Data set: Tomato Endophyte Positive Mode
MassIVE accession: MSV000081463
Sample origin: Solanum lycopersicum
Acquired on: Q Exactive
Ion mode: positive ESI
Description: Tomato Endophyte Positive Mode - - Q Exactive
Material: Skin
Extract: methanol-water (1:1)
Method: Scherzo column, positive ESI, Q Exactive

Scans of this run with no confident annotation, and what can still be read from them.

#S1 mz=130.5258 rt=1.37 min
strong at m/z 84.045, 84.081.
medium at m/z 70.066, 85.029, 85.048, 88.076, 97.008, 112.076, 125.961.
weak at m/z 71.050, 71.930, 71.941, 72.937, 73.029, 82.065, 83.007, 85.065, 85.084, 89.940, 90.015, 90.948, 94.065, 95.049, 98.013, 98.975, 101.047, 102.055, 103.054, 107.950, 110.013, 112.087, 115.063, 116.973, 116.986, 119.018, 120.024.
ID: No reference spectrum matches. No formula scored well.

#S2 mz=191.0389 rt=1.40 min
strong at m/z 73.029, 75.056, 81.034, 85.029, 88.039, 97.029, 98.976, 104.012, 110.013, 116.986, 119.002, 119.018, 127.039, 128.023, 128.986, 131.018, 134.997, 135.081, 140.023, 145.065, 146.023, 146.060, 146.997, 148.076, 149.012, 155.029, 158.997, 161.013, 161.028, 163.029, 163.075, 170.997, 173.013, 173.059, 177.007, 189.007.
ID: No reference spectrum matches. No formula scored well. Precursor loses CH2O to 161.028, C2H4O2 to 131.018. By mass alone: 97.029 C5H5O2+, 85.029 C4H5O2+, 81.034 C5H5O+, 73.029 C3H5O2+.

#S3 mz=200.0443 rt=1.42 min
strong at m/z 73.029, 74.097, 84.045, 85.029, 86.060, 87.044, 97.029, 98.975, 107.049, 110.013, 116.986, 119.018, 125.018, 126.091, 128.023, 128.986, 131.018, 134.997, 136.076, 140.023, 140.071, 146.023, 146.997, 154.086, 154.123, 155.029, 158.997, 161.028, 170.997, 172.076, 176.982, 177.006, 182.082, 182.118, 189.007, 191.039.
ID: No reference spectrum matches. No formula scored well. Precursor loses C2H4O2 to 140.023. By mass alone: 107.049 C7H7O+, 97.029 C5H5O2+, 84.045 C4H6NO+. Commonly read as 84.045 (glutamate or glutamine fragment), though other structures fit.

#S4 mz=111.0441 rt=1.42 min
strong at m/z 83.049 [C5H7O+ loss of CO], 111.044 [precursor].
medium at m/z 97.008.
weak at m/z 70.942, 81.034, 82.042, 82.053, 85.029, 88.005, 91.055, 93.034, 93.070, 106.004.
ID: Likely formula C6H6O2 ([M+H]+, ion C6H7O2+).
Structure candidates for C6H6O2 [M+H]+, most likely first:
0.09 Hydroquinone, Oc1ccc(O)cc1
0.06 Resorcinol, Oc1cccc(O)c1
0.06 Catechol, Oc1ccccc1O
0.04 5-Methylfurfural, Cc1ccc(C=O)o1
0.75 not listed

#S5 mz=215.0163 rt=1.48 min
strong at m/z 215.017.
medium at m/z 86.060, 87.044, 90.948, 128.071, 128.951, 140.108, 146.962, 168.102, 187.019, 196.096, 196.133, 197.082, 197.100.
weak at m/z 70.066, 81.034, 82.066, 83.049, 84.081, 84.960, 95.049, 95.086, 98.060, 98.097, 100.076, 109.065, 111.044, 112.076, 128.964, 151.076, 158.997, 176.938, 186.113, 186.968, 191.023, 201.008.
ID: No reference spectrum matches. No formula scored well. By mass alone: 87.044 C4H7O2+.

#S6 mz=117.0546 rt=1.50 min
strong at m/z 71.050 [C4H7O+ loss of CH2O2], 73.029 [C3H5O2+ loss of C2H4O], 99.044 [C5H7O2+ loss of H2O], 117.055 [precursor].
medium at m/z 81.034 [C5H5O+ loss of 2 H2O], 98.975, 115.054.
weak at m/z 71.013 [C3H3O2+ loss of C2H6O], 72.081, 72.938, 74.938, 75.044, 75.936, 75.946, 76.933, 83.007, 84.960, 85.048, 87.044, 89.039, 90.948, 91.054, 92.948, 93.037, 93.946, 94.036, 94.944, 97.008, 98.962, 98.984, 107.053, 108.958, 111.956, 112.954.
ID: Likely formula C5H8O3 ([M+H]+, ion C5H9O3+).

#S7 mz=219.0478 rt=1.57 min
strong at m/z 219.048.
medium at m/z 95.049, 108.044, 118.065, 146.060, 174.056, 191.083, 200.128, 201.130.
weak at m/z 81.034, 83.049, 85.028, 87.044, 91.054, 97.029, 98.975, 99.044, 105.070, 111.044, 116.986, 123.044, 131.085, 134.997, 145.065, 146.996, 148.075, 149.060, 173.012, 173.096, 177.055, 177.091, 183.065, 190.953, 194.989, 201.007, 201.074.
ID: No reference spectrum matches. No formula scored well. By mass alone: 131.085 C10H11+, 105.070 C8H9+, 91.054 C7H7+, 87.044 C4H7O2+, 81.034 C5H5O+.

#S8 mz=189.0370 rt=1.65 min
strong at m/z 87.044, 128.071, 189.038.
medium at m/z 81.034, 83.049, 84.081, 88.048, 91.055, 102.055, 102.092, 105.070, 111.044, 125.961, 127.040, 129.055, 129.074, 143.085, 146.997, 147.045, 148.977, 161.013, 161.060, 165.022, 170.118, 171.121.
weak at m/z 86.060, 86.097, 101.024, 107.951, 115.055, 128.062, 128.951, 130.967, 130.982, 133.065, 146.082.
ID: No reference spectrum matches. No formula scored well. By mass alone: 115.055 C9H7+, 91.055 C7H7+, 87.044 C4H7O2+. Commonly read as 91.055 (benzyl or tropylium), though other structures fit.

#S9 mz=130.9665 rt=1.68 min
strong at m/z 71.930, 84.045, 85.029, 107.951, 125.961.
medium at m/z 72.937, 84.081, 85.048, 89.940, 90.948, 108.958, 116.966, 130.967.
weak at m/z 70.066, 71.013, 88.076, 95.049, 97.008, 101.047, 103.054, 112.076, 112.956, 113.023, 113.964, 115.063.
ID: Likely inorganic or metal-containing ion.

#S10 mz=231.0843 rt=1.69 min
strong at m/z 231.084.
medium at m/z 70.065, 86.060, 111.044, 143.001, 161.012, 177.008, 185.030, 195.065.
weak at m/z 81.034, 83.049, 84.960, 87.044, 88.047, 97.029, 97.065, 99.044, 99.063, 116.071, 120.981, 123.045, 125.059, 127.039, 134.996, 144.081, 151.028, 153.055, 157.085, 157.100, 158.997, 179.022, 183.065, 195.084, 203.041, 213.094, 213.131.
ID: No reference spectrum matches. No formula scored well. Precursor loses C2H2O3 to 157.085. By mass alone: 87.044 C4H7O2+, 86.060 C4H8NO+, 81.034 C5H5O+, 70.065 C4H8N+. Commonly read as 70.065 (proline immonium), though other structures fit.

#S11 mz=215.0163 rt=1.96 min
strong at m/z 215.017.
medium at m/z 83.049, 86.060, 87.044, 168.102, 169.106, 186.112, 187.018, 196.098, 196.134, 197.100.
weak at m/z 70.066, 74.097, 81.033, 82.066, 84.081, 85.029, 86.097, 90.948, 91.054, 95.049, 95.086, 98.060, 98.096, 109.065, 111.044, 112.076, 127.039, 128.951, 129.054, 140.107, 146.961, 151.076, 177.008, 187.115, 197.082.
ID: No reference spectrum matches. No formula scored well. By mass alone: 87.044 C4H7O2+, 85.029 C4H5O2+.

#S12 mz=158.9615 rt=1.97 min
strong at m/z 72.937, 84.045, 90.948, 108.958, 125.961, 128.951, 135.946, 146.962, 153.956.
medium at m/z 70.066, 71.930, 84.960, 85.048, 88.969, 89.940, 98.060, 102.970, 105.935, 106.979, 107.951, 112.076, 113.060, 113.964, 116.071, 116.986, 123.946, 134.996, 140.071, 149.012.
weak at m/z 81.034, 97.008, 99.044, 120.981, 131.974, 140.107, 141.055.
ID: Likely inorganic or metal-containing ion.

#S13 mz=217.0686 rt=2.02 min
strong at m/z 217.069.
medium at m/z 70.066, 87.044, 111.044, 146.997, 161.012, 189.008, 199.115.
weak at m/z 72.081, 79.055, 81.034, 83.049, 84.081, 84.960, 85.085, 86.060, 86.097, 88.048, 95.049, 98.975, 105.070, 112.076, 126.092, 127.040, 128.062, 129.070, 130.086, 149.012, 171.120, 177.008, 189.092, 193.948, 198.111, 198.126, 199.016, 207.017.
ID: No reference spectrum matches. No formula scored well. By mass alone: 129.070 C10H9+, 112.076 C6H10NO+, 105.070 C8H9+, 87.044 C4H7O2+, 86.060 C4H8NO+, 81.034 C5H5O+, 79.055 C6H7+, 70.066 C4H8N+. Commonly read as 70.066 (proline immonium), though other structures fit.

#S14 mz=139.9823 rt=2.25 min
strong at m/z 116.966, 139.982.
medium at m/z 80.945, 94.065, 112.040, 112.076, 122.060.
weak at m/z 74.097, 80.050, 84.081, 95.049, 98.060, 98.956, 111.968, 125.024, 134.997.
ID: Likely inorganic or metal-containing ion.

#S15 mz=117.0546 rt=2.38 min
strong at m/z 71.050 [C4H7O+ loss of CH2O2], 73.029 [C3H5O2+ loss of C2H4O], 99.044 [C5H7O2+ loss of H2O], 117.055 [precursor].
medium at m/z 71.013 [C3H3O2+ loss of C2H6O], 72.937, 76.933, 80.945, 81.034 [C5H5O+ loss of 2 H2O], 90.948, 94.944, 115.054.
weak at m/z 70.066, 71.930, 72.081, 74.938, 75.044, 75.936, 83.008, 87.044 [C4H7O2+ loss of CH2O], 89.039, 91.054, 92.948, 93.037, 93.946, 94.036, 97.008, 98.956, 98.962, 98.975, 98.984, 99.081, 107.052, 108.958, 111.956, 112.954.
ID: Likely formula C5H8O3 ([M+H]+, ion C5H9O3+).
